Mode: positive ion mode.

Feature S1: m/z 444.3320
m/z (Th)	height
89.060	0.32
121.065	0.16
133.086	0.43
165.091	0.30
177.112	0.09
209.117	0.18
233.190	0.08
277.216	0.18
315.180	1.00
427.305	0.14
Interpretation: [M+NH4]+ of C24H42O6, probably CC(C)(C)CC(C)(C)c1ccc(OCCOCCOCCOCCOCCO)cc1. Class: Benzene and substituted derivatives. tR 2892 s.
Peaks:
  427.305: C24H43O6+ (loss of NH3)
  315.180: C16H27O6+ (*c1ccc(OCCOCCOCCOCCOCCO)cc1)
  233.190: C16H25O+ (*CCOc1ccc(C(C)(C)CC(C)(C)C)cc1)
  209.117: C12H17O3+
  165.091: C10H13O2+
  121.065: C8H9O+
Possible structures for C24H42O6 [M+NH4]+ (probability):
  75% CC(C)(C)CC(C)(C)c1ccc(OCCOCCOCCOCCOCCO)cc1
  25% other

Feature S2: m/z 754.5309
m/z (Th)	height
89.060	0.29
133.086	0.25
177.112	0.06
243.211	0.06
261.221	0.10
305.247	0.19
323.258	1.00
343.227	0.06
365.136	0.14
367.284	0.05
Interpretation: C38H76NO13+; most likely C38H72O13 as [M+NH4]+. No structure assigned. tR 2909 s.
Peaks:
  343.227: C22H31O3+
  323.258: C20H35O3+
  305.247: C20H33O2+
  261.221: C18H29O+
  243.211: C18H27+
  177.112: C8H17O4+
  133.086: C6H13O3+
  89.060: C4H9O2+

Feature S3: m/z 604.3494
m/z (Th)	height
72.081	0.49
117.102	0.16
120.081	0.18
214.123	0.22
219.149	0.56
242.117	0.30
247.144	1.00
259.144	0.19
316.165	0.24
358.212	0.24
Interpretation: Tentatively Nidulanin A, C=CC(C)(C)Nc1ccccc1C(=O)CC1NC(=O)C(C(C)C)NC(=O)C(C(C)C)NC(=O)C(Cc2ccccc2)NC1=O or a related isomer (C34H45N5O5, [M+H]+). Class: Carboxylic acids and derivatives. tR 2910 s.
Peaks:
  358.212: C20H28N3O3+
  316.165: C17H22N3O3+
  259.144: C15H19N2O2+
  247.144: C14H19N2O2+
  242.117: C15H16NO2+
  219.149: C13H19N2O+
  214.123: C14H16NO+
  120.081: C8H10N+
  117.102: C5H13N2O+
  72.081: C4H10N+
Possible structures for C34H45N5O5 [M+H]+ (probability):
  57% Nidulanin A, C=CC(C)(C)Nc1ccccc1C(=O)CC1NC(=O)C(C(C)C)NC(=O)C(C(C)C)NC(=O)C(Cc2ccccc2)NC1=O
  5% C=CC(C)(C)Nc1ccccc1C(=O)CC1NC(=O)C(Cc2ccccc2)NC(=O)C(C(C)C)NC(=O)C(C(C)C)NC1=O
  38% other

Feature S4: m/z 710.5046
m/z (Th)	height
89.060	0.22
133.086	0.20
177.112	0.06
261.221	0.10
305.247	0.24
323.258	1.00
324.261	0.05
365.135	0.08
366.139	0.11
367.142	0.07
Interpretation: C36H72NO12+; most likely C36H68O12 as [M+NH4]+. No structure assigned. tR 2912 s.
Peaks:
  323.258: C20H35O3+
  305.247: C20H33O2+
  261.221: C18H29O+
  177.112: C8H17O4+
  133.086: C6H13O3+
  89.060: C4H9O2+

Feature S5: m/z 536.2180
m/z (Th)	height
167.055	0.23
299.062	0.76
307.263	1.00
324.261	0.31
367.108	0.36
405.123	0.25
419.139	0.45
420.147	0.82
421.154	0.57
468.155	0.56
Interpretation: Mass differences fit C5H8 to 468.155. tR 2913 s.

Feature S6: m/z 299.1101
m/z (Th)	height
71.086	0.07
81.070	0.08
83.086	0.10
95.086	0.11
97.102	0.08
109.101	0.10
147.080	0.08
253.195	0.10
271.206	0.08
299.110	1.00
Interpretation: Likely Triethyl citrate, CCOC(=O)CC(O)(CC(=O)OCC)C(=O)OCC or a close isomer (C12H20O7, [M+Na]+). This scan alone may not settle the call. tR 2921 s.
Peaks:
  299.110: C12H20NaO7+ precursor
  147.080: C10H11O+
  109.101: C8H13+
  97.102: C7H13+
  95.086: C7H11+
  83.086: C6H11+
  81.070: C6H9+
  71.086: C5H11+
Possible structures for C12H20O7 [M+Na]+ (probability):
  40% Triethyl citrate, CCOC(=O)CC(O)(CC(=O)OCC)C(=O)OCC
  3% CCOC(=O)C(O)C1CCC(C(O)C(=O)OCC)O1
  57% other

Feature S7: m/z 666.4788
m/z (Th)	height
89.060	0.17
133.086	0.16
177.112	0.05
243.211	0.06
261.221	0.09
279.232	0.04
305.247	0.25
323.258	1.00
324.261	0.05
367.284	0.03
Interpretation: Ion formula probably C34H68NO11+. tR 2924 s.
Peaks:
  323.258: C20H35O3+
  305.247: C20H33O2+
  261.221: C18H29O+
  243.211: C18H27+
  177.112: C8H17O4+
  133.086: C6H13O3+
  89.060: C4H9O2+
Possible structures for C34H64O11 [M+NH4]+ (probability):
  7% O=CCCCCCCCC=CCCCCCCCC(=O)OCCOCCOCCOCCOCCOCCOCCOCCO (in silico)
  4% CCCCCC1OC1CC=CCCCCCCCC(=O)OCCOCCOCCOCCOCCOCCOCCOCCO (in silico)
  89% other

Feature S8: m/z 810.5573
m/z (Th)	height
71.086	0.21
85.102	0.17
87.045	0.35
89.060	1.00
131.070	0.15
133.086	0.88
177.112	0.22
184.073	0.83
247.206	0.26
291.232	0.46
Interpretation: Small ions: 133.086 C6H13O3+, 131.070 C6H11O3+, 89.060 C4H9O2+, 87.045 C4H7O2+, 85.102 C6H13+, 71.086 C5H11+. Often a marker: 133.086 (polyethylene glycol unit), 89.060 (polyethylene glycol unit); isomers are possible. tR 2931 s.

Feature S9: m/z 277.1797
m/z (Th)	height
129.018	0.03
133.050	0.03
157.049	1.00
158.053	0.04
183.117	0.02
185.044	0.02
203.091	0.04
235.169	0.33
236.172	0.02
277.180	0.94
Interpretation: Ion formula probably C17H25O3+. This spectrum alone may not be enough to confirm it. tR 2933 s.

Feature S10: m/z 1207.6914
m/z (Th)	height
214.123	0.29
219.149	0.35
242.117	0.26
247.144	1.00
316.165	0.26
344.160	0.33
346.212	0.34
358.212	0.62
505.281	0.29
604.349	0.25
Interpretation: Tentatively Nidulanin A, C=CC(C)(C)Nc1ccccc1C(=O)CC1NC(=O)C(C(C)C)NC(=O)C(C(C)C)NC(=O)C(Cc2ccccc2)NC1=O or a related isomer (C34H45N5O5, [2M+H]+). Another ion of the same compound would help confirm this. tR 2934 s.
Peaks:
  247.144: C14H19N2O2+
  242.117: C15H16NO2+
  219.149: C13H19N2O+
  214.123: C14H16NO+

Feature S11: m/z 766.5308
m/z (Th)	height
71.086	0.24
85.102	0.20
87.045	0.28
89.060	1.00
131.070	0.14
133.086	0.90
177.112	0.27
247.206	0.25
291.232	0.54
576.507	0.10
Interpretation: Tentatively CCCCCCCCCc1ccc(OCCOCCOCCOCCOCCOCCOCCOCCOCCOCCOCCOCCO)cc1 or a related isomer (C39H72O13, [M+NH4]+). tR 2937 s.
Peaks:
  291.232: C19H31O2+
  247.206: C17H27O+
  177.112: C8H17O4+
  133.086: C6H13O3+
  131.070: C6H11O3+
  89.060: C4H9O2+
  87.045: C4H7O2+
  85.102: C6H13+
  71.086: C5H11+
Possible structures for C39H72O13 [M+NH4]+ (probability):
  33% CCCCCCCCCc1ccc(OCCOCCOCCOCCOCCOCCOCCOCCOCCOCCOCCOCCO)cc1
  4% CCCCCCC(C)(C)c1ccc(OCCOCCOCCOCCOCCOCCOCCOCCOCCOCCOCCOCCO)cc1
  63% other

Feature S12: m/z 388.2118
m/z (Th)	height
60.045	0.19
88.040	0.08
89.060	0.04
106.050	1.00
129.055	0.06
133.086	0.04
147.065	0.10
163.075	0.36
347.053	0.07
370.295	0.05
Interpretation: C22H30NO5+; most likely C22H29NO5 as [M+H]+. No structure assigned. This scan alone may not settle the call. tR 2940 s.
Peaks:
  163.075: C10H11O2+
  147.065: C6H11O4+
  129.055: C6H9O3+
  106.050: C3H8NO3+
  88.040: C3H6NO2+
  60.045: C2H6NO+

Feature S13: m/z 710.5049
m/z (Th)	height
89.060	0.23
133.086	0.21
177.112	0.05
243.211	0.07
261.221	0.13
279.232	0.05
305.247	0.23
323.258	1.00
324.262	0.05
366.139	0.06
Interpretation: C36H72NO12+; most likely C36H68O12 as [M+NH4]+. No structure assigned. tR 2946 s.
Peaks:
  366.139: C14H24NO10+
  323.258: C20H35O3+
  305.247: C20H33O2+
  279.232: C18H31O2+
  261.221: C18H29O+
  243.211: C18H27+
  177.112: C8H17O4+
  133.086: C6H13O3+
  89.060: C4H9O2+

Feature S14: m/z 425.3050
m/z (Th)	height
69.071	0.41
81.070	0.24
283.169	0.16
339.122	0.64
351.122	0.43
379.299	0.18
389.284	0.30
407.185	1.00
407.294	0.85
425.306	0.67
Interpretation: Ion formula probably C28H41O3+. tR 2950 s.

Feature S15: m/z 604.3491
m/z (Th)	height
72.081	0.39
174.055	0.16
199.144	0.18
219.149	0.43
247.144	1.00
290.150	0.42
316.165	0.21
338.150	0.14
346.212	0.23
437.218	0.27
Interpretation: Tentatively Nidulanin A, C=CC(C)(C)Nc1ccccc1C(=O)CC1NC(=O)C(C(C)C)NC(=O)C(C(C)C)NC(=O)C(Cc2ccccc2)NC1=O or a related isomer (C34H45N5O5, [M+H]+). Class: Carboxylic acids and derivatives. tR 2959 s.
Peaks:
  437.218: C24H29N4O4+
  346.212: C19H28N3O3+
  316.165: C17H22N3O3+
  290.150: C15H20N3O3+
  247.144: C14H19N2O2+
  219.149: C13H19N2O+
  199.144: C10H19N2O2+
  174.055: C10H8NO2+
  72.081: C4H10N+
Possible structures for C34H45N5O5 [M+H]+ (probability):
  39% Nidulanin A, C=CC(C)(C)Nc1ccccc1C(=O)CC1NC(=O)C(C(C)C)NC(=O)C(C(C)C)NC(=O)C(Cc2ccccc2)NC1=O
  16% C=CC(C)(C)Nc1ccccc1C(=O)CC1NC(=O)C(Cc2ccccc2)NC(=O)C(C(C)C)NC(=O)C(C(C)C)NC1=O
  45% other

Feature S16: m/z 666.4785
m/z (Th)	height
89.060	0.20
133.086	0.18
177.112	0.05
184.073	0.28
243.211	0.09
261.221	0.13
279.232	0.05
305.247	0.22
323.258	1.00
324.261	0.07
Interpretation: Ion formula probably C34H68NO11+. tR 2961 s.
Peaks:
  305.247: C20H33O2+
  279.232: C18H31O2+
  261.221: C18H29O+
  243.211: C18H27+
  184.073: C9H12O4+•
  177.112: C8H17O4+
  133.086: C6H13O3+
  89.060: C4H9O2+
Possible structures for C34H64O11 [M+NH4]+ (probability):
  7% O=CCCCCCCCC=CCCCCCCCC(=O)OCCOCCOCCOCCOCCOCCOCCOCCO (in silico)
  4% CCCCCC1OC1CC=CCCCCCCCC(=O)OCCOCCOCCOCCOCCOCCOCCOCCO (in silico)
  89% other

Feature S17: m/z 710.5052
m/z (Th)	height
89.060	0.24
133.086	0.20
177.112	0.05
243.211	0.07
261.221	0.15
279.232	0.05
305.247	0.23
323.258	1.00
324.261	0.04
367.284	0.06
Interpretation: C36H72NO12+; most likely C36H68O12 as [M+NH4]+. No structure assigned. tR 2967 s.
Peaks:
  367.284: C22H39O4+
  323.258: C20H35O3+
  305.247: C20H33O2+
  261.221: C18H29O+
  243.211: C18H27+
  177.112: C8H17O4+
  133.086: C6H13O3+
  89.060: C4H9O2+

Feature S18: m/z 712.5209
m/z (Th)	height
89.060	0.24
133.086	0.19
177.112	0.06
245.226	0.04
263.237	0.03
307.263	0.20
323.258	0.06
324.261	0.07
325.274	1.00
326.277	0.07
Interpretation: C36H74NO12+; most likely C36H70O12 as [M+NH4]+. No structure assigned. tR 2984 s.
Peaks:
  325.274: C20H37O3+
  323.258: C20H35O3+
  307.263: C20H35O2+
  245.226: C18H29+
  177.112: C8H17O4+
  133.086: C6H13O3+
  89.060: C4H9O2+

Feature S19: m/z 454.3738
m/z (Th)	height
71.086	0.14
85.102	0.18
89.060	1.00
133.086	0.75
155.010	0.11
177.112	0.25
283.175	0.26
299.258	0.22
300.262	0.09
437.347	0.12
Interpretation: Tentatively CCCCCCCCCCCOCCOCCOCCOCCOCCOCCO or a related isomer (C23H48O7, [M+NH4]+). Class: Organooxygen compounds. tR 2988 s.
Peaks:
  437.347: C23H49O7+ (loss of NH3)
  283.175: C12H27O7+
  177.112: C8H17O4+
  133.086: C6H13O3+
  89.060: C4H9O2+
  85.102: C6H13+
  71.086: C5H11+
Possible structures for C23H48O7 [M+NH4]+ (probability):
  64% CCCCCCCCCCCOCCOCCOCCOCCOCCOCCO
  36% other

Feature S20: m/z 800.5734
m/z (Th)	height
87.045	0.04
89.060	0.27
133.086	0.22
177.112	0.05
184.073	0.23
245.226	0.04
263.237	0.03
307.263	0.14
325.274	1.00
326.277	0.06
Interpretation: Ion formula probably C40H82NO14+. tR 2991 s.
Peaks:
  325.274: C20H37O3+
  307.263: C20H35O2+
  184.073: C9H12O4+•
  177.112: C8H17O4+
  133.086: C6H13O3+
  89.060: C4H9O2+

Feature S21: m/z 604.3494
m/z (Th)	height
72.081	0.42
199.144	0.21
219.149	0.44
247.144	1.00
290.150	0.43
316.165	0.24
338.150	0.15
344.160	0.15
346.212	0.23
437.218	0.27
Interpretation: Tentatively Nidulanin A, C=CC(C)(C)Nc1ccccc1C(=O)CC1NC(=O)C(C(C)C)NC(=O)C(C(C)C)NC(=O)C(Cc2ccccc2)NC1=O or a related isomer (C34H45N5O5, [M+H]+). Class: Carboxylic acids and derivatives. tR 2991 s.
Peaks:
  437.218: C24H29N4O4+
  346.212: C19H28N3O3+
  344.160: C18H22N3O4+
  338.150: C19H20N3O3+
  316.165: C17H22N3O3+
  290.150: C15H20N3O3+
  247.144: C14H19N2O2+
  219.149: C13H19N2O+
  199.144: C10H19N2O2+
  72.081: C4H10N+
Possible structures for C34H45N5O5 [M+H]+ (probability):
  39% Nidulanin A, C=CC(C)(C)Nc1ccccc1C(=O)CC1NC(=O)C(C(C)C)NC(=O)C(C(C)C)NC(=O)C(Cc2ccccc2)NC1=O
  16% C=CC(C)(C)Nc1ccccc1C(=O)CC1NC(=O)C(Cc2ccccc2)NC(=O)C(C(C)C)NC(=O)C(C(C)C)NC1=O
  45% other

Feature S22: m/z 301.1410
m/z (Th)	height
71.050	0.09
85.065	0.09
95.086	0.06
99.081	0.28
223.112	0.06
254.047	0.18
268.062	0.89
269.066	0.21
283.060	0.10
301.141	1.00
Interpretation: C16H22NaO4+; most likely C16H22O4 as [M+Na]+. No structure assigned. tR 3020 s.

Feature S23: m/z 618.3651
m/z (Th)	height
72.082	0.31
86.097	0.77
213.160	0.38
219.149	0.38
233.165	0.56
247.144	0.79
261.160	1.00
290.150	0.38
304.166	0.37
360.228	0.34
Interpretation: C35H48N5O5+; most likely C35H47N5O5 as [M+H]+. No structure assigned. tR 3042 s.
Peaks:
  360.228: C20H30N3O3+
  304.166: C16H22N3O3+
  290.150: C15H20N3O3+
  261.160: C15H21N2O2+
  247.144: C14H19N2O2+
  233.165: C14H21N2O+
  219.149: C13H19N2O+
  213.160: C11H21N2O2+
  86.097: C5H12N+
  72.082: C4H10N+

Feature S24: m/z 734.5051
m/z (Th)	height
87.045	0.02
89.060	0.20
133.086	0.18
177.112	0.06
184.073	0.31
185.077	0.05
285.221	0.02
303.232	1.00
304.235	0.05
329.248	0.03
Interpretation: Small ions: 133.086 C6H13O3+, 89.060 C4H9O2+. Often a marker: 133.086 (polyethylene glycol unit), 89.060 (polyethylene glycol unit); isomers are possible. tR 3045 s.

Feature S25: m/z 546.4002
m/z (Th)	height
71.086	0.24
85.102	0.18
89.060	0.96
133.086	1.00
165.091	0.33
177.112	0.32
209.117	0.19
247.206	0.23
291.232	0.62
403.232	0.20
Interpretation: Tentatively CCCCCCCCCc1ccc(OCCOCCOCCOCCOCCOCCOCCO)cc1 or a related isomer (C29H52O8, [M+NH4]+). Class: Benzene and substituted derivatives. tR 3051 s.
Peaks:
  403.232: C20H35O8+
  291.232: C19H31O2+
  247.206: C17H27O+
  209.117: C12H17O3+
  165.091: C10H13O2+
  85.102: C6H13+
  71.086: C5H11+
Possible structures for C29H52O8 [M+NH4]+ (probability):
  22% CCCCCCCCCc1ccc(OCCOCCOCCOCCOCCOCCOCCO)cc1
  18% CCCCCCC(C)(C)c1ccc(OCCOCCOCCOCCOCCOCCOCCO)cc1
  60% other

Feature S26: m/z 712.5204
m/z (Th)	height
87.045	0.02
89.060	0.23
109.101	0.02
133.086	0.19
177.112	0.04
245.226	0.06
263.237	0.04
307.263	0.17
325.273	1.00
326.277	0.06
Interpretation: C36H74NO12+; most likely C36H70O12 as [M+NH4]+. No structure assigned. tR 3052 s.
Peaks:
  325.273: C20H37O3+
  307.263: C20H35O2+
  245.226: C18H29+
  177.112: C8H17O4+
  133.086: C6H13O3+
  89.060: C4H9O2+

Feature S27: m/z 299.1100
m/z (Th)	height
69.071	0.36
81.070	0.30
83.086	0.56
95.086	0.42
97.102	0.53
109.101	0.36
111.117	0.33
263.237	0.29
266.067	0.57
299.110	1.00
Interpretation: Ion formula probably C12H20NaO7+. tR 3059 s.
Peaks:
  299.110: C12H20NaO7+ precursor
  111.117: C8H15+
  109.101: C8H13+
  97.102: C7H13+
  95.086: C7H11+
  83.086: C6H11+
  81.070: C6H9+
  69.071: C5H9+

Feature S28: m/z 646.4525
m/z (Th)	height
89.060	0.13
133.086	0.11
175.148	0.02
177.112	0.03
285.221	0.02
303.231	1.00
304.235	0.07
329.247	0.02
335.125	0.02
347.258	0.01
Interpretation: C34H64NO10+; most likely C34H60O10 as [M+NH4]+. No structure assigned. tR 3066 s.

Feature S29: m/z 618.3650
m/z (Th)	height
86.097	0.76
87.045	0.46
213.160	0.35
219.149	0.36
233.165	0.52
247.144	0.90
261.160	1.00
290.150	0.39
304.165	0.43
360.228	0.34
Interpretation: C35H48N5O5+; most likely C35H47N5O5 as [M+H]+. No structure assigned. Class: Carboxylic acids and derivatives. tR 3075 s.
Peaks:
  360.228: C20H30N3O3+
  304.165: C16H22N3O3+
  290.150: C15H20N3O3+
  261.160: C15H21N2O2+
  247.144: C14H19N2O2+
  233.165: C14H21N2O+
  219.149: C13H19N2O+
  213.160: C11H21N2O2+
  87.045: C4H7O2+
  86.097: C5H12N+

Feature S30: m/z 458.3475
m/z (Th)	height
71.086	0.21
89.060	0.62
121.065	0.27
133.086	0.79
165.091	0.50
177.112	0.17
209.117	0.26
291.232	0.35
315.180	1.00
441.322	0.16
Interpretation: Tentatively CCCCCCCCCc1ccc(OCCOCCOCCOCCOCCO)cc1 or a related isomer (C25H44O6, [M+NH4]+). Class: Benzene and substituted derivatives. tR 3083 s.
Peaks:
  441.322: C25H45O6+ (loss of NH3)
  315.180: C16H27O6+
  209.117: C12H17O3+
  165.091: C10H13O2+
  121.065: C8H9O+
  71.086: C5H11+
Possible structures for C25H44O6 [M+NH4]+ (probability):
  28% CCCCCCC(C)(C)c1ccc(OCCOCCOCCOCCOCCO)cc1
  14% CCCCCCCCCc1ccc(OCCOCCOCCOCCOCCO)cc1
  58% other

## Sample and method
Organism or sample type: Aspergillus nidulans
MS platform: Q Exactive
Preparation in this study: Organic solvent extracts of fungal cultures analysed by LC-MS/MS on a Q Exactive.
Sample metadata: strain: FGSC A4; extract: organic solvent extract; genotype: wild type
Project: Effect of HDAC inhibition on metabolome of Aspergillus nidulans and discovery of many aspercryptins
